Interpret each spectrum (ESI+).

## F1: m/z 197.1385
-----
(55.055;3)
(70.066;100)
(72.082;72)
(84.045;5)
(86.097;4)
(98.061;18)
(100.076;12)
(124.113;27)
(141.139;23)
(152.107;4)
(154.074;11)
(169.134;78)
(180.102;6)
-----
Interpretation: Low-mass fragments fit 169.134 C9H17N2O+, 141.139 C8H17N2+, 124.113 C8H14N+, 100.076 C5H10NO+, 98.061 C5H8NO+. tR 4.8 min.

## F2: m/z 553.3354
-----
(70.066;100) = C4H8N+
(86.097;10) = C5H12N+
(87.056;20) = C3H7N2O+
(129.103;8) = C6H13N2O+
(147.077;11) = C5H11N2O3+
(183.150;19) = C10H19N2O+
(195.077;8) = C9H11N2O3+
(211.144;27) = C11H19N2O2+
(212.103;36) = C9H14N3O3+
(229.155;91) = C11H21N2O3+
(244.129;66) = C10H18N3O4+
(293.071;11)
(440.251;8) = C20H34N5O6+
(553.337;47) = C26H45N6O7+ precursor
-----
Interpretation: Ion C26H45N6O7+, likely [M+H]+ of C26H44N6O7; structure open. Estimated probability 0.80. tR 4.8 min.
Structure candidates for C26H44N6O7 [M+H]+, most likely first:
  20% CC(C)CC(N)C(=O)N1CCCC1C(=O)NC(C(=O)N1CCCC1C(=O)NC(CCC(N)=O)C(=O)O)C(C)C
  80% something else

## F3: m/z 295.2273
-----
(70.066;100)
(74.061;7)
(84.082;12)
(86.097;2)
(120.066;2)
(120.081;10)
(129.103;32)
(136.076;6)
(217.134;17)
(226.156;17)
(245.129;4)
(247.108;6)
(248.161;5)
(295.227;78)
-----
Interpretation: Low-mass fragments fit 84.082 C5H10N+. tR 4.8 min.

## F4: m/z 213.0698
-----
(70.066;54) = C4H8N+
(72.082;3) = C4H10N+
(86.097;2)
(88.022;26) = C3H6NS+
(98.061;8) = C5H8NO+
(98.976;8)
(102.969;7)
(116.986;3)
(120.979;4)
(139.087;3) = C7H11N2O+ (loss of C2H2OS)
(167.082;2) = C8H11N2O2+ (loss of CH2S)
(185.075;9) = C8H13N2OS+ (loss of CO)
(195.113;2)
(213.070;100) = C9H13N2O2S+ precursor
-----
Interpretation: Tentatively 5-thia-1,7-diazatricyclo[7.3.0.03,7]dodecane-2,8-dione, O=C1C2CSCN2C(=O)C2CCCN12 or a related isomer (C9H12N2O2S, [M+H]+). Class: Carboxylic acids and derivatives. Estimated probability 0.50. tR 4.8 min.
Structure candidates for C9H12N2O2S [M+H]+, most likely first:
  39% 5-thia-1,7-diazatricyclo[7.3.0.03,7]dodecane-2,8-dione, O=C1C2CSCN2C(=O)C2CCCN12
  61% something else

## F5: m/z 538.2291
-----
(70.066;5) = C4H8N+
(84.081;13) = C5H10N+
(116.901;3)
(223.070;3) = C8H12N2NaO4+
(313.117;13) = C15H18N2NaO4+
(327.095;6) = C12H15N4O7+
(378.204;3) = C19H28N3O5+
(410.133;13) = C19H21N3NaO6+
(410.169;17)
(455.155;22) = C20H24N4NaO7+ (loss of C5H9N)
(470.178;3) = C21H27N4NaO7+•
(493.206;5) = C24H30N4NaO6+ (loss of CH3NO)
(521.202;5) = C25H30N4NaO7+ (loss of NH3)
(538.229;100) = C25H33N5NaO7+ precursor
-----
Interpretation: Tentative composition C25H33N5NaO7+. Estimated probability 0.51. tR 4.8 min.

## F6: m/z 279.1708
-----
(70.066;13) = C4H8N+
(72.082;4) = C4H10N+
(84.045;2)
(84.082;3)
(86.097;8) = C5H12N+
(116.071;10) = C5H10NO2+
(120.081;100) = C8H10N+
(129.103;5) = C6H13N2O+
(132.102;3)
(136.076;2)
(147.092;7) = C9H11N2+
(149.024;3)
(261.124;3)
(279.171;4) = C15H23N2O3+ precursor
-----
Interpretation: Tentatively H-Leu-Phe-OH, CC(C)CC(N)C(=O)NC(Cc1ccccc1)C(=O)O or a related isomer (C15H22N2O3, [M+H]+). Class: Carboxylic acids and derivatives. Estimated probability 0.66. tR 4.9 min.
Structure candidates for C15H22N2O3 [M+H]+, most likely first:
  24% H-Leu-Phe-OH, CC(C)CC(N)C(=O)NC(Cc1ccccc1)C(=O)O
  11% Phenylalanylisoleucine, CCC(C)C(NC(=O)C(N)Cc1ccccc1)C(=O)O
  8% H-Ile-Phe, CCC(C)C(N)C(=O)NC(Cc1ccccc1)C(=O)O
  3% H-Phe-Leu-OH, CC(C)CC(NC(=O)C(N)Cc1ccccc1)C(=O)O
  54% something else

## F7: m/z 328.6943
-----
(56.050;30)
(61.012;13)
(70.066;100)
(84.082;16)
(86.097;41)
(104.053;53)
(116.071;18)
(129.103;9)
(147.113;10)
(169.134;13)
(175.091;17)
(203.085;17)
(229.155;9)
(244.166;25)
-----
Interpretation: Low-mass fragments fit 116.071 C5H10NO2+, 86.097 C5H12N+. tR 4.9 min.

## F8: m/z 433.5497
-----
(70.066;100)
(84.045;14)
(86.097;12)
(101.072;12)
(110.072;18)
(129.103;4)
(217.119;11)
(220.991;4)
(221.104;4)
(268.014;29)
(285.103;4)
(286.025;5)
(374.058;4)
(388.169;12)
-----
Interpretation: Low-mass fragments fit 110.072 C5H8N3+, 101.072 C4H9N2O+, 86.097 C5H12N+, 84.045 C4H6NO+. tR 4.9 min.

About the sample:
Organism or sample type: Yokenella regensburgei
Instrument: Q Exactive
Preparation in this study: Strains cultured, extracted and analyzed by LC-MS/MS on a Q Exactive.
This injection: strain: BAC068
Data set: Tiny Earth JGI strains Batch 1
Repository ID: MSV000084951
